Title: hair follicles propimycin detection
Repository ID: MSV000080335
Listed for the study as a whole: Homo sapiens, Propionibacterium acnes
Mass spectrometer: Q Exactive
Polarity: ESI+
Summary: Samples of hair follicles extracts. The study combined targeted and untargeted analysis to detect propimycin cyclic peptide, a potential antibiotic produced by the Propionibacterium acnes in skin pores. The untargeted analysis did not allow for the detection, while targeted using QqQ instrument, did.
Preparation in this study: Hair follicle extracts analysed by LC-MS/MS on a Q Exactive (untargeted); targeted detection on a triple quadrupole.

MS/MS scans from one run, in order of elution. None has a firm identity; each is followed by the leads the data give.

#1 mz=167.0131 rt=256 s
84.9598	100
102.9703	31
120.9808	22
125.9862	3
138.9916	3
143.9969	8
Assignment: Reads as inorganic or metal-containing ion.

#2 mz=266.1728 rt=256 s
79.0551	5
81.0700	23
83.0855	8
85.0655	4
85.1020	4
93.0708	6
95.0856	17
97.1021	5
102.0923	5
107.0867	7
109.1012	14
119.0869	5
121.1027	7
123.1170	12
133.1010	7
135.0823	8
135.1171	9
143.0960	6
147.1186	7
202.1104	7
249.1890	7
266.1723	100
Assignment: Ion C13H25NNaO3+, likely [M+Na]+ of C13H25NO3; structure open. Likely class: Fatty Acyls. This ion alone may not settle the call.
Peak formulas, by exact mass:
- 79.0551: C6H7+
- 81.0700: C6H9+
- 83.0855: C6H11+
- 85.0655: C5H9O+
- 85.1020: C6H13+
- 93.0708: C7H9+
- 95.0856: C7H11+
- 97.1021: C7H13+
- 102.0923: C5H12NO+
- 109.1012: C8H13+
- 133.1010: C10H13+
- 266.1723: precursor

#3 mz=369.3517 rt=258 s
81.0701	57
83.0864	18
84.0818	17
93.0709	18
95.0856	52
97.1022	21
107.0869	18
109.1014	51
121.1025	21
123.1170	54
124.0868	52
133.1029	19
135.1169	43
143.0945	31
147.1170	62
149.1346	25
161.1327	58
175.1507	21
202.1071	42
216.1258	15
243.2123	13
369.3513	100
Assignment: Fragments with one fitting formula: 161.1327 C12H17+, 147.1170 C11H15+, 124.0868 C6H10N3+, 109.1014 C8H13+, 97.1022 C7H13+, 95.0856 C7H11+, 84.0818 C5H10N+, 83.0864 C6H11+, 81.0701 C6H9+. Commonly read as 84.0818 (lysine or pipecolate immonium), though other structures fit. No confident formula. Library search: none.

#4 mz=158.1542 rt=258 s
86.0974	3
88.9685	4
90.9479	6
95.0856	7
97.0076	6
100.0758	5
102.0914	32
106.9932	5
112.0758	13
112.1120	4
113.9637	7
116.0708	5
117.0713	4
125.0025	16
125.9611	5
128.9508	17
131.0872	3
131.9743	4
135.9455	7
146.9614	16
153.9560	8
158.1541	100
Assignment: Ion formula probably C9H20NO+.

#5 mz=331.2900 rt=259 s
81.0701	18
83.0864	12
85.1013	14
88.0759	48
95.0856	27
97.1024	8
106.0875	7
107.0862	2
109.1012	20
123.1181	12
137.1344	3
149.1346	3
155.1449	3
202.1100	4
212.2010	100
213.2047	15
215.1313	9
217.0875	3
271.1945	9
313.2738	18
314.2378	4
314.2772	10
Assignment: Fragments with one fitting formula: 109.1012 C8H13+, 95.0856 C7H11+, 88.0759 C4H10NO+, 85.1013 C6H13+, 83.0864 C6H11+, 81.0701 C6H9+. No confident formula. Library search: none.

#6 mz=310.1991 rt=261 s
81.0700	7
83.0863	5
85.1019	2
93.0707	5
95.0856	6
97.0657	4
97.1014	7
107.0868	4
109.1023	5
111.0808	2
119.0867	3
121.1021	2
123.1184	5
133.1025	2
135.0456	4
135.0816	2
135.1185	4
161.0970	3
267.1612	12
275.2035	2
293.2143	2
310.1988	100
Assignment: Fragments with one fitting formula: 111.0808 C7H11O+, 97.1014 C7H13+, 97.0657 C6H9O+, 95.0856 C7H11+, 93.0707 C7H9+, 85.1019 C6H13+, 83.0863 C6H11+, 81.0700 C6H9+. No confident formula. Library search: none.

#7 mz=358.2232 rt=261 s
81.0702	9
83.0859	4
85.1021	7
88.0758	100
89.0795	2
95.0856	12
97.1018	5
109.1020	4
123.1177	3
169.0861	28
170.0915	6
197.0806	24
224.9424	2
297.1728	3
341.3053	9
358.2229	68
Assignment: Tentative formulas, best first: C18H32NO6+, score 0.67. If C18H32NO6+: main product ions: 197.0806 C10H13O4+, 169.0861 C9H13O3+, 109.1020 C8H13+, 97.1018 C7H13+, 95.0856 C7H11+, 88.0758 C4H10NO+, 85.1021 C6H13+, 81.0702 C6H9+. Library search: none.

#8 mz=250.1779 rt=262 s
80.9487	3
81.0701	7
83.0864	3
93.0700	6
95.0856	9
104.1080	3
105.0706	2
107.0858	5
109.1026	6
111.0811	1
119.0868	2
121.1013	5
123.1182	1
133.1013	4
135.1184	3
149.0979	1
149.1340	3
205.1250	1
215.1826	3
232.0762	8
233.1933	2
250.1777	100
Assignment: Tentatively 13-aminotridec-8-enoic acid, NCCCCC=CCCCCCCC(=O)O or a related isomer (C13H25NO2, [M+Na]+). Likely class: Fatty Acyls. This ion alone may not settle the call.
Peak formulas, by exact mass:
- 81.0701: C6H9+
- 83.0864: C6H11+
- 93.0700: C7H9+
- 95.0856: C7H11+
- 105.0706: C8H9+
- 107.0858: C8H11+
- 111.0811: C7H11O+
- 133.1013: C10H13+
- 250.1777: precursor

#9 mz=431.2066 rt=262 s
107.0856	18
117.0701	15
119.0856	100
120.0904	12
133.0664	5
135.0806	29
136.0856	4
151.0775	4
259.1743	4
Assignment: Ion formula probably C24H31O7+.
Peak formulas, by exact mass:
- 107.0856: C8H11+
- 117.0701: C9H9+
- 119.0856: C9H11+
- 135.0806: C9H11O+

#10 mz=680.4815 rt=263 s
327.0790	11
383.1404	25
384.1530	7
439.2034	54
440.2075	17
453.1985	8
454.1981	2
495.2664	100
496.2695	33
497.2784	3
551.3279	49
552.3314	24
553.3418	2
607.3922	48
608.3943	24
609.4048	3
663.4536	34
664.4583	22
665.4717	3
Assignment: Likely Tris(2,4-di-tert-butylphenyl)phosphate, CC(C)(C)c1ccc(OP(=O)(Oc2ccc(C(C)(C)C)cc2C(C)(C)C)Oc2ccc(C(C)(C)C)cc2C(C)(C)C)c(C(C)(C)C)c1 (C42H63O4P, [M+NH4]+). Likely class: Organic phosphoric acids and derivatives.
Peak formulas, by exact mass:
- 383.1404: C22H24O4P+
- 439.2034: C26H32O4P+
- 495.2664: C30H40O4P+
- 551.3279: C34H48O4P+
- 607.3922: C38H56O4P+ (loss of C4H11N)
- 663.4536: C42H64O4P+ (loss of NH3)
- 664.4583: C42H65O4P+•
Possible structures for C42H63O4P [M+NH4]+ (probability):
- Tris(2,4-di-tert-butylphenyl)phosphate, CC(C)(C)c1ccc(OP(=O)(Oc2ccc(C(C)(C)C)cc2C(C)(C)C)Oc2ccc(C(C)(C)C)cc2C(C)(C)C)c(C(C)(C)C)c1 (0.85)
- other (0.15)

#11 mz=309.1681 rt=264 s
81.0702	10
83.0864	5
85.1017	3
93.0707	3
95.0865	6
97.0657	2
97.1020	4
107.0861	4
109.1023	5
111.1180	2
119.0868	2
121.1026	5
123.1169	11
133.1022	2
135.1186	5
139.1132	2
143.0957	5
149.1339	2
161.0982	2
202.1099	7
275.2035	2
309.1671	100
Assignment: Ion formula probably C15H26NaO5+. This ion alone may not settle the call.
Peak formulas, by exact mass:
- 81.0702: C6H9+
- 83.0864: C6H11+
- 85.1017: C6H13+
- 93.0707: C7H9+
- 95.0865: C7H11+
- 97.0657: C6H9O+
- 97.1020: C7H13+
- 107.0861: C8H11+
- 133.1022: C10H13+
- 309.1671: precursor

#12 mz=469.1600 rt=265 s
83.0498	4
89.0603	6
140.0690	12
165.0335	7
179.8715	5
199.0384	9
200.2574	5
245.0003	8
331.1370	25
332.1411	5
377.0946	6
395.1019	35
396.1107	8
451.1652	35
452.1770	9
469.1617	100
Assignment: Fragments with one fitting formula: 89.0603 C4H9O2+, 83.0498 C5H7O+. Commonly read as 89.0603 (polyethylene glycol unit), though other structures fit. No confident formula. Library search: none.

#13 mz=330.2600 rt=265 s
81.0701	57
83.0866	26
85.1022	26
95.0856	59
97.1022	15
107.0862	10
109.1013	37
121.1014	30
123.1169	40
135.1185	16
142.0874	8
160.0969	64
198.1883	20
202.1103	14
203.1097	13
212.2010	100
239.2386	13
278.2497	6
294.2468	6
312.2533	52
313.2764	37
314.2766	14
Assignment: Fragments with one fitting formula: 109.1013 C8H13+, 107.0862 C8H11+, 95.0856 C7H11+, 81.0701 C6H9+. No confident formula. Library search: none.

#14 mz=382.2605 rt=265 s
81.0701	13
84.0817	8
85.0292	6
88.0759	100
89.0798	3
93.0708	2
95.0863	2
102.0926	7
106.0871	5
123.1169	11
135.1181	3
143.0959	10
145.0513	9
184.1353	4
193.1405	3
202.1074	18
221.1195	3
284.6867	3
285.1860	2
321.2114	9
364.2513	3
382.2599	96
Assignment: Ion formula probably C21H36NO5+.
Peak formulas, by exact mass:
- 81.0701: C6H9+
- 84.0817: C5H10N+
- 85.0292: C4H5O2+
- 88.0759: C4H10NO+
- 106.0871: C4H12NO2+
- 202.1074: C9H16NO4+
- 382.2599: precursor

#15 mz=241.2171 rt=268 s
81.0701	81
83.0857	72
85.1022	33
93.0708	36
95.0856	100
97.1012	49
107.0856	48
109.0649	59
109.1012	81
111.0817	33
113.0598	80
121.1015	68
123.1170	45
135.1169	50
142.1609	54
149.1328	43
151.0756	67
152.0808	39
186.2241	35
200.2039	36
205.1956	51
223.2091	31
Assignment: Ion C15H29O2+, likely [M+H]+ of C15H28O2; structure open.
Peak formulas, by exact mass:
- 81.0701: C6H9+
- 83.0857: C6H11+
- 85.1022: C6H13+
- 93.0708: C7H9+
- 95.0856: C7H11+
- 97.1012: C7H13+
- 107.0856: C8H11+
- 109.0649: C7H9O+
- 109.1012: C8H13+
- 113.0598: C6H9O2+
- 205.1956: C15H25+ (loss of 2 H2O)
